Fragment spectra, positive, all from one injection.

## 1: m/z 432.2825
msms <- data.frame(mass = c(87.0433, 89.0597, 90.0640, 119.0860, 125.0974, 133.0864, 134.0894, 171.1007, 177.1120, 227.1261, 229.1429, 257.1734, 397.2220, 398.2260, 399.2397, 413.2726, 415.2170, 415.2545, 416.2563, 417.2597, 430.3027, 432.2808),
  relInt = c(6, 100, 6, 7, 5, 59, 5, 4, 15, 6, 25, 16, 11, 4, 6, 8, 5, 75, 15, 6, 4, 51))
Likely Nonaethylene glycol, OCCOCCOCCOCCOCCOCCOCCOCCOCCO (C18H38O10, [M+NH4]+). Likely class: Organooxygen compounds. Confidence 0.83. RT = 2.6 min CE 20.
Candidates for C18H38O10 [M+NH4]+, with the chance of each: Nonaethylene glycol, OCCOCCOCCOCCOCCOCCOCCOCCOCCO (83%) | something else (17%)
Fragment ions: m/z 432.2808 C18H42NO10+ precursor | m/z 415.2545 C18H39O10+ loss of NH3 | m/z 229.1429 C12H21O4+ | m/z 227.1261 C12H19O4+ | m/z 177.1120 C8H17O4+ (piece *CCOCCOCCOCCO) | m/z 171.1007 C9H15O3+ | m/z 133.0864 C6H13O3+ (piece *CCOCCOCCO) | m/z 125.0974 C8H13O+ | m/z 119.0860 C9H11+ | m/z 89.0597 C4H9O2+ (piece *CCOCCO) | m/z 87.0433 C4H7O2+

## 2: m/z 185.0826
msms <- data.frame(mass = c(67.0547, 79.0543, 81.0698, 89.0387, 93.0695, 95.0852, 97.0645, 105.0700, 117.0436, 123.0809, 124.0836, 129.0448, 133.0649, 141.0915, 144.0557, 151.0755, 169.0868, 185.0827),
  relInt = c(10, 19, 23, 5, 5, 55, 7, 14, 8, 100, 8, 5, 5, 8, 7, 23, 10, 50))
Ion formula C10H9N4+; adduct and structure open. A better scan would help confirm this. Much of the strong signal is not assigned to this ion. RT = 3.0 min CE 20.

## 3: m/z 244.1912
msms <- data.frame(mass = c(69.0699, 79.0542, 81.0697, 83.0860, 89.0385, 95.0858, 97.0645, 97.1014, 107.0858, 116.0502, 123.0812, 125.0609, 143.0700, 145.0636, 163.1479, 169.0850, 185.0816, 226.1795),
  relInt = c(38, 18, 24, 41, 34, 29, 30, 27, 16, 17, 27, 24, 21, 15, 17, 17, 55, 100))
Best ion formula, uncertain: C13H26NO3+. Confidence 0.82. RT = 2.8 min CE 20.
Fragment ions: m/z 226.1795 C13H24NO2+ loss of H2O | m/z 163.1479 C12H19+ loss of CH7NO3 | m/z 143.0700 C7H11O3+ | m/z 125.0609 C7H9O2+ | m/z 123.0812 C8H11O+ | m/z 107.0858 C8H11+ | m/z 97.1014 C7H13+ | m/z 97.0645 C6H9O+ | m/z 95.0858 C7H11+ | m/z 89.0385 C7H5+ | m/z 83.0860 C6H11+ | m/z 81.0697 C6H9+ | m/z 79.0542 C6H7+ | m/z 69.0699 C5H9+

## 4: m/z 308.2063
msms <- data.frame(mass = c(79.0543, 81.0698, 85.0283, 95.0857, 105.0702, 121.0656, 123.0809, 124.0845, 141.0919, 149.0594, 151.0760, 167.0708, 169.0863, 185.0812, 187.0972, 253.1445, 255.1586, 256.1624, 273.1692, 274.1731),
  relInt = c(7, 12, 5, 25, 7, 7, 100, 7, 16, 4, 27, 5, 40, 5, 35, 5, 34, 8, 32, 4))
C14H30NO6+; most likely C14H26O6 as [M+NH4]+. No structure assigned. Confidence 0.89. RT = 2.8 min CE 20.
Fragment ions: m/z 273.1692 C14H25O5+ loss of H2O + NH3 | m/z 255.1586 C14H23O4+ loss of 2 H2O + NH3 | m/z 169.0863 C9H13O3+ | m/z 167.0708 C9H11O3+ | m/z 151.0760 C9H11O2+ | m/z 149.0594 C9H9O2+ | m/z 141.0919 C8H13O2+ | m/z 123.0809 C8H11O+ | m/z 121.0656 C8H9O+ | m/z 105.0702 C8H9+ | m/z 95.0857 C7H11+ | m/z 85.0283 C4H5O2+ | m/z 81.0698 C6H9+ | m/z 79.0543 C6H7+

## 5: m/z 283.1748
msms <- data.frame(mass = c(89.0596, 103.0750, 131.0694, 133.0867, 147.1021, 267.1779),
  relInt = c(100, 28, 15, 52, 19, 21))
Likely Hexaethylene glycol, OCCOCCOCCOCCOCCOCCO (C12H26O7, [M+H]+). Likely class: Organooxygen compounds. Confidence 0.74. RT = 2.7 min CE 20.
Candidates for C12H26O7 [M+H]+, with the chance of each: Hexaethylene glycol, OCCOCCOCCOCCOCCOCCO (74%) | COCCOCCOCCOCCOCCOCO (12%) | something else (14%)
Fragment ions: m/z 147.1021 C7H15O3+ | m/z 133.0867 C6H13O3+ (piece *CCOCCOCCO) | m/z 131.0694 C6H11O3+ | m/z 103.0750 C5H11O2+ | m/z 89.0596 C4H9O2+ (piece *CCOCCO)

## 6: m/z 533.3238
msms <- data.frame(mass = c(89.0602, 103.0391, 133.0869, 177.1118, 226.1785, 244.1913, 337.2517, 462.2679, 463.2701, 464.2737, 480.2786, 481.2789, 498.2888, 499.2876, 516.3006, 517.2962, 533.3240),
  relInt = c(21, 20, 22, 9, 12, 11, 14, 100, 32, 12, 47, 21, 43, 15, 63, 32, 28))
Tentatively Taurocholic acid, CC(CCC(=O)NCCS(=O)(=O)O)C1CCC2C3C(O)CC4CC(O)CCC4(C)C3CC(O)C12C or a related isomer (C26H45NO7S, [M+NH4]+). Likely class: Steroids and steroid derivatives. Confidence 0.68. RT = 2.8 min CE 20.
Candidates for C26H45NO7S [M+NH4]+, with the chance of each: Taurocholic acid, CC(CCC(=O)NCCS(=O)(=O)O)C1CCC2C3C(O)CC4CC(O)CCC4(C)C3CC(O)C12C (11%) | CC(CCC(=O)NCCS(=O)(=O)O)C1CCC2C3C(O)CC4CC(O)CCC4(C)C3(O)CCC12C (3%) | something else (86%)
Fragment ions: m/z 533.3240 C26H49N2O7S+ precursor | m/z 517.2962 C25H45N2O7S+ loss of CH4 | m/z 516.3006 C26H46NO7S+ loss of NH3 | m/z 499.2876 C25H43N2O6S+ loss of CH6O | m/z 498.2888 C26H44NO6S+ loss of H2O + NH3 | m/z 481.2789 C25H41N2O5S+ loss of CH8O2 | m/z 480.2786 C26H42NO5S+ loss of 2 H2O + NH3 | m/z 462.2679 C26H40NO4S+ loss of H9NO3 | m/z 244.1913 C13H26NO3+ | m/z 226.1785 C13H24NO2+ | m/z 103.0391 C4H7O3+

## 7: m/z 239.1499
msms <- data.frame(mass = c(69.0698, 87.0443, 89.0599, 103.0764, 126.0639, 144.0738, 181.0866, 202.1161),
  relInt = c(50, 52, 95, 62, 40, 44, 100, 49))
C10H23O6+; most likely C10H22O6 as [M+H]+. No structure assigned. A better scan would help confirm this. Confidence 0.80. RT = 2.7 min CE 20.
Candidates for C10H22O6 [M+H]+, with the chance of each: pentaethylene glycol, OCCOCCOCCOCCOCCO (36%) | something else (64%)
Fragment ions: m/z 103.0764 C5H11O2+ | m/z 89.0599 C4H9O2+ | m/z 87.0443 C4H7O2+ | m/z 69.0698 C5H9+

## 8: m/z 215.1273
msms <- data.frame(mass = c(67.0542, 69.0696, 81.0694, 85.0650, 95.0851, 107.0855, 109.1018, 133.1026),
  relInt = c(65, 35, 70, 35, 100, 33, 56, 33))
C11H19O4+; most likely C11H18O4 as [M+H]+. No structure assigned. A better scan would help confirm this. Confidence 0.89. RT = 2.3 min CE 20.
Fragment ions: m/z 133.1026 C10H13+ loss of CH6O4 | m/z 109.1018 C8H13+ | m/z 107.0855 C8H11+ | m/z 95.0851 C7H11+ | m/z 85.0650 C5H9O+ | m/z 81.0694 C6H9+ | m/z 69.0696 C5H9+ | m/z 67.0542 C5H7+

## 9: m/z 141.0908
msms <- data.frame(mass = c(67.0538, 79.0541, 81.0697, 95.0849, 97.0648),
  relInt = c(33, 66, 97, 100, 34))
C8H13O2+; most likely C8H12O2 as [M+H]+. No structure assigned. Confidence 0.76. RT = 2.6 min CE 20.
Fragment ions: m/z 97.0648 C6H9O+ loss of C2H4O | m/z 95.0849 C7H11+ loss of CH2O2 | m/z 81.0697 C6H9+ loss of C2H4O2 | m/z 79.0541 C6H7+ loss of C2H6O2 | m/z 67.0538 C5H7+ loss of C3H6O2

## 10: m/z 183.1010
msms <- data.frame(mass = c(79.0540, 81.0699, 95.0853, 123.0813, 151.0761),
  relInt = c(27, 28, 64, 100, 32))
C10H15O3+; most likely C10H14O3 as [M+H]+. No structure assigned. Confidence 0.79. RT = 2.8 min CE 20.
Candidates for C10H14O3 [M+H]+, with the chance of each: methyl 2,6-dimethyl-4-oxocyclohex-2-ene-1-carboxylate, COC(=O)C1C(C)=CC(=O)CC1C (33%) | methyl 5,5-dimethyl-2-oxocyclohex-3-ene-1-carboxylate, COC(=O)C1CC(C)(C)C=CC1=O (13%) | 5-methoxy-4,6,6-trimethylcyclohex-4-ene-1,3-dione, COC1=C(C)C(=O)CC(=O)C1(C)C (9%) | something else (45%)
Fragment ions: m/z 151.0761 C9H11O2+ loss of CH4O | m/z 123.0813 C8H11O+ loss of C2H4O2 | m/z 95.0853 C7H11+ loss of C3H4O3 | m/z 81.0699 C6H9+ | m/z 79.0540 C6H7+

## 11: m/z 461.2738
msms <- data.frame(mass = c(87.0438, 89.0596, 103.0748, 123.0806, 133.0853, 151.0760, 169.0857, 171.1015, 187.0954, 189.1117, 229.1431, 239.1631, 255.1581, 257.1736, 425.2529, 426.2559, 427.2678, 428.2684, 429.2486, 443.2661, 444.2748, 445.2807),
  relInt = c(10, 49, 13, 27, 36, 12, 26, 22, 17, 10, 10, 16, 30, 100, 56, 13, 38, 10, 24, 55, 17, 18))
Best ion formula, uncertain: C23H41O9+. Confidence 0.69. RT = 2.5 min CE 20.
Fragment ions: m/z 443.2661 C23H39O8+ loss of H2O | m/z 429.2486 C22H37O8+ loss of CH4O | m/z 425.2529 C23H37O7+ loss of 2 H2O | m/z 257.1736 C14H25O4+ | m/z 255.1581 C14H23O4+ | m/z 239.1631 C14H23O3+ | m/z 229.1431 C12H21O4+ | m/z 189.1117 C9H17O4+ | m/z 187.0954 C9H15O4+ | m/z 171.1015 C9H15O3+ | m/z 169.0857 C9H13O3+ | m/z 151.0760 C9H11O2+ | m/z 133.0853 C6H13O3+ | m/z 123.0806 C8H11O+ | m/z 103.0748 C5H11O2+ | m/z 89.0596 C4H9O2+ | m/z 87.0438 C4H7O2+

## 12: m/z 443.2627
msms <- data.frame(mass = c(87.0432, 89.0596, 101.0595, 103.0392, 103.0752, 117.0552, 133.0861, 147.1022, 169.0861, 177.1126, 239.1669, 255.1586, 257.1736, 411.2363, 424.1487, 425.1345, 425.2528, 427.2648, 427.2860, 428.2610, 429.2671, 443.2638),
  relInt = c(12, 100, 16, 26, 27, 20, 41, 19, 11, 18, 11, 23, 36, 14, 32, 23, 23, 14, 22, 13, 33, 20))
Best ion formula, uncertain: C23H39O8+. The call may need more than this one scan. Confidence 0.65. RT = 2.5 min CE 20.
Fragment ions: m/z 443.2638 C23H39O8+ precursor | m/z 425.2528 C23H37O7+ loss of H2O | m/z 411.2363 C22H35O7+ loss of CH4O | m/z 257.1736 C14H25O4+ | m/z 255.1586 C14H23O4+ | m/z 239.1669 C14H23O3+ | m/z 177.1126 C8H17O4+ | m/z 169.0861 C9H13O3+ | m/z 147.1022 C7H15O3+ | m/z 133.0861 C6H13O3+ | m/z 117.0552 C5H9O3+ | m/z 103.0752 C5H11O2+ | m/z 103.0392 C4H7O3+ | m/z 101.0595 C5H9O2+ | m/z 89.0596 C4H9O2+ | m/z 87.0432 C4H7O2+

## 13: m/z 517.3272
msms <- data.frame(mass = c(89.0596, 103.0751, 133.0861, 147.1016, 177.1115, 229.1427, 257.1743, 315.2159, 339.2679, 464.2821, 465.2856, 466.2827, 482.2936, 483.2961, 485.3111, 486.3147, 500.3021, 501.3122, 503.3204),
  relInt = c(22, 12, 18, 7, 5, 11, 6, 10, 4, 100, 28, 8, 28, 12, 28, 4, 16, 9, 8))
Best ion formula, uncertain: C26H49N2O6S+. Likely class: Steroids and steroid derivatives. Confidence 0.66. RT = 2.2 min CE 20.
Candidates for C26H45NO6S [M+NH4]+, with the chance of each: Taurodeoxycholic acid, CC(CCC(=O)NCCS(=O)(=O)O)C1CCC2C3CCC4CC(O)CCC4(C)C3CC(O)C12C (28%) | CC(CCC(=O)NC(C)S(=O)(=O)O)C1CCC2C3C(O)CC4CC(O)CCC4(C)C3CCC12C (8%) | CC(CCC(=O)NCCS(=O)(=O)O)C1CCC2C1C(C)CC1C2C(O)CC2CC(O)CCC21C (4%) | something else (60%)
Fragment ions: m/z 503.3204 C25H47N2O6S+ loss of CH2 | m/z 500.3021 C26H46NO6S+ loss of NH3 | m/z 485.3111 C25H45N2O5S+ loss of CH4O | m/z 482.2936 C26H44NO5S+ loss of H2O + NH3 | m/z 464.2821 C26H42NO4S+ loss of 2 H2O + NH3 | m/z 315.2159 C17H31O5+ | m/z 257.1743 C14H25O4+ | m/z 229.1427 C12H21O4+ | m/z 147.1016 C7H15O3+ | m/z 103.0751 C5H11O2+

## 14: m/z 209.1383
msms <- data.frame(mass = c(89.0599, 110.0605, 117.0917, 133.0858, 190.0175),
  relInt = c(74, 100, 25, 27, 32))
Best ion formula, uncertain: C9H21O5+. Much of the strong signal is not assigned to this ion. RT = 2.6 min CE 20.

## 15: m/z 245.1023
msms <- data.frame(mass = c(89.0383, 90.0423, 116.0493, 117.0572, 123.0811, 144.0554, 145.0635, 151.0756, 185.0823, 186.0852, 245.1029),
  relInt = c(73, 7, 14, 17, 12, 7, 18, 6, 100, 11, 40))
Likely methyl (2E)-2-(phthalazin-1-ylhydrazinylidene)propanoate, COC(=O)C(C)=NNc1nncc2ccccc12 (C12H12N4O2, [M+H]+). Confidence 0.75. RT = 2.2 min CE 20.
Candidates for C12H12N4O2 [M+H]+, with the chance of each: methyl (2E)-2-(phthalazin-1-ylhydrazinylidene)propanoate, COC(=O)C(C)=NNc1nncc2ccccc12 (75%) | something else (25%)
Fragment ions: m/z 245.1029 C12H13N4O2+ precursor | m/z 185.0823 C10H9N4+ (piece *C(C)=NNc1nncc2ccccc12) | m/z 151.0756 C9H11O2+ loss of C3H2N4 | m/z 144.0554 C8H6N3+ (piece *Nc1nncc2ccccc12) | m/z 123.0811 C8H11O+ | m/z 116.0493 C8H6N+ | m/z 89.0383 C7H5+

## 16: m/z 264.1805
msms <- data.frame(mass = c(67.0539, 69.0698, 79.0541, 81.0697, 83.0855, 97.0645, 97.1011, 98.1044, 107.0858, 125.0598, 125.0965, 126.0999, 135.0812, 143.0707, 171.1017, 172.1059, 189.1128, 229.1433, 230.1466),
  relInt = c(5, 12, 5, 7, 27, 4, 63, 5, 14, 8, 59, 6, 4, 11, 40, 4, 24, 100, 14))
Tentatively 9-(3-hydroxypropoxy)-9-oxononanoic acid, O=C(O)CCCCCCCC(=O)OCCCO or a related isomer (C12H22O5, [M+NH4]+). Confidence 0.52. RT = 2.3 min CE 20.
Candidates for C12H22O5 [M+NH4]+, with the chance of each: 9-(3-hydroxypropoxy)-9-oxononanoic acid, O=C(O)CCCCCCCC(=O)OCCCO (31%) | 9-(2-hydroxypropoxy)-9-oxononanoic acid, CC(O)COC(=O)CCCCCCCC(=O)O (19%) | something else (50%)
Fragment ions: m/z 229.1433 C12H21O4+ loss of H2O + NH3 | m/z 189.1128 C9H17O4+ loss of C3H9NO | m/z 171.1017 C9H15O3+ loss of C3H11NO2 | m/z 143.0707 C7H11O3+ | m/z 135.0812 C9H11O+ | m/z 125.0965 C8H13O+ | m/z 125.0598 C7H9O2+ | m/z 107.0858 C8H11+ | m/z 97.1011 C7H13+ | m/z 97.0645 C6H9O+ | m/z 83.0855 C6H11+ | m/z 81.0697 C6H9+ | m/z 79.0541 C6H7+ | m/z 69.0698 C5H9+ | m/z 67.0539 C5H7+

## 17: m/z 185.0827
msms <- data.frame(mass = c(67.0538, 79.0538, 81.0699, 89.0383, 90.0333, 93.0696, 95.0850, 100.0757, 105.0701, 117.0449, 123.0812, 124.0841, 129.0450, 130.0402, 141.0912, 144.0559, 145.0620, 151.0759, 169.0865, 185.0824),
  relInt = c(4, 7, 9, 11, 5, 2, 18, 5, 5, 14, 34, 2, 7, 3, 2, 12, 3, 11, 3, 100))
Ion formula C10H9N4+; adduct and structure open. A better scan would help confirm this. RT = 3.0 min CE 20.

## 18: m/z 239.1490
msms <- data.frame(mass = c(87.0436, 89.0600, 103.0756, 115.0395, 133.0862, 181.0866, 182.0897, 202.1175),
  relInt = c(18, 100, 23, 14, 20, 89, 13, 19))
C10H23O6+; most likely C10H22O6 as [M+H]+. No structure assigned. Confidence 0.86. RT = 2.7 min CE 20.
Candidates for C10H22O6 [M+H]+, with the chance of each: pentaethylene glycol, OCCOCCOCCOCCOCCO (50%) | something else (50%)
Fragment ions: m/z 133.0862 C6H13O3+ | m/z 115.0395 C5H7O3+ | m/z 103.0756 C5H11O2+ | m/z 89.0600 C4H9O2+ | m/z 87.0436 C4H7O2+

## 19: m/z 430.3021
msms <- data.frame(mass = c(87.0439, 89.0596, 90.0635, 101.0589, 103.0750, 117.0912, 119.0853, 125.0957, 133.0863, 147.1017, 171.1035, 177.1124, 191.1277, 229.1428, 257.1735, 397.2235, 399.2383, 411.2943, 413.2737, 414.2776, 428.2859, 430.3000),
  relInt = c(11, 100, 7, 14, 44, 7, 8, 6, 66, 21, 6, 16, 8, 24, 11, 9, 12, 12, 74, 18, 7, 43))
C19H44NO9+; most likely C19H40O9 as [M+NH4]+. No structure assigned. Likely class: Organooxygen compounds. Confidence 0.88. RT = 2.2 min CE 20.
Fragment ions: m/z 430.3000 C19H44NO9+ precursor | m/z 413.2737 C19H41O9+ loss of NH3 | m/z 229.1428 C12H21O4+ | m/z 191.1277 C9H19O4+ | m/z 177.1124 C8H17O4+ | m/z 171.1035 C9H15O3+ | m/z 147.1017 C7H15O3+ | m/z 133.0863 C6H13O3+ | m/z 125.0957 C8H13O+ | m/z 119.0853 C9H11+ | m/z 117.0912 C6H13O2+ | m/z 103.0750 C5H11O2+ | m/z 101.0589 C5H9O2+ | m/z 89.0596 C4H9O2+ | m/z 87.0439 C4H7O2+

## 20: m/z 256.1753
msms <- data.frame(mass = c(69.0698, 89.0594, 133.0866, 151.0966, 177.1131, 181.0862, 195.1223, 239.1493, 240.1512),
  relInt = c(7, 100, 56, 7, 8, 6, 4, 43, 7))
Losses from the precursor: NH3 to 239.1493. By mass alone: 69.0698 C5H9+. Formula: undetermined. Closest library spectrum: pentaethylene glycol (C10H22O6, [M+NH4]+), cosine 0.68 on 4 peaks; too weak to name it. RT = 2.7 min CE 20.

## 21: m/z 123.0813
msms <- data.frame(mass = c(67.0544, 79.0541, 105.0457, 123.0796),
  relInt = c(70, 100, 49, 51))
C8H11O+; most likely C8H10O as [M+H]+. No structure assigned. Confidence 0.81. RT = 2.6 min CE 20.
Candidates for C8H10O [M+H]+, with the chance of each: 1-Phenylethanol, CC(O)c1ccccc1 (5%) | 2-Phenylethanol, OCCc1ccccc1 (4%) | 2-Ethylphenol, CCc1ccccc1O (3%) | something else (88%)
Fragment ions: m/z 123.0796 C8H11O+ precursor | m/z 79.0541 C6H7+ loss of C2H4O | m/z 67.0544 C5H7+ loss of C3H4O

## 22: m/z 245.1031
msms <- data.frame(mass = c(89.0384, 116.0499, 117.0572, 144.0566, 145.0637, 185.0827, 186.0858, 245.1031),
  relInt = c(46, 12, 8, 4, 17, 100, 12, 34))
Likely methyl (2E)-2-(phthalazin-1-ylhydrazinylidene)propanoate, COC(=O)C(C)=NNc1nncc2ccccc12 (C12H12N4O2, [M+H]+). Likely class: Diazines. Confidence 0.76. RT = 2.3 min CE 20.
Candidates for C12H12N4O2 [M+H]+, with the chance of each: methyl (2E)-2-(phthalazin-1-ylhydrazinylidene)propanoate, COC(=O)C(C)=NNc1nncc2ccccc12 (76%) | something else (24%)
Fragment ions: m/z 245.1031 C12H13N4O2+ precursor | m/z 185.0827 C10H9N4+ (piece *C(C)=NNc1nncc2ccccc12) | m/z 144.0566 C8H6N3+ (piece *Nc1nncc2ccccc12) | m/z 116.0499 C8H6N+ | m/z 89.0384 C7H5+

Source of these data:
Species: Homo sapiens
MS platform: Bruker Impact II QqTOF
Clinical group: decompensated NAFLD-related cirrhosis
Material: serum
Method: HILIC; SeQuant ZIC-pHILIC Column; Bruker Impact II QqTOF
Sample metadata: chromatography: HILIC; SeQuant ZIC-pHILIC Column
Project: Cirrhosis-related metabolomics study
